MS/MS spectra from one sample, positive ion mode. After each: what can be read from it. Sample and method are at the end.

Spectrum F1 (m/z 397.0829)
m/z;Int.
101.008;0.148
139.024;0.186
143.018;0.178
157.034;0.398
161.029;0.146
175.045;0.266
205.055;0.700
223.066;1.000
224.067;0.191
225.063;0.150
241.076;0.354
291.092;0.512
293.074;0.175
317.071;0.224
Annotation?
Ranked ion formulas (unconfirmed): C15H17N4O7S+ (100% of fragment height). Retention time: 0.7 min.

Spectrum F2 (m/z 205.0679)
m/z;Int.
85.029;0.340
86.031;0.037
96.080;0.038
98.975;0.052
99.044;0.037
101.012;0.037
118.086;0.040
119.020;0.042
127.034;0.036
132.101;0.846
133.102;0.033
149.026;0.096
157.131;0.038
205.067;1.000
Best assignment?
The ion is C6H14NaO6+. Another ion of the same compound would help confirm this. Retention time: 0.7 min.

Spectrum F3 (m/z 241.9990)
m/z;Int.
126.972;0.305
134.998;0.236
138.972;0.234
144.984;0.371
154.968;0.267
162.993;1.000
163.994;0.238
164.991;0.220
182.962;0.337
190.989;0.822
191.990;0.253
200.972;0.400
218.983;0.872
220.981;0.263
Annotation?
Likely inorganic or metal-containing ion. (p = 0.80). Retention time: 0.8 min.

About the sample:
Listed for the study as a whole: Ulva, Gracilaria, Asparagopsis, Halymenia
Mass spectrometer: maXis
Preparation in this study: 50% methanol/water extracts of dried seaweed; LC-MS/MS on a Bruker maXis qTOF.
This injection: material: seaweed thallus; extract: 50% methanol/water
Dataset: Macroalgae samples from Kona, HI
Repository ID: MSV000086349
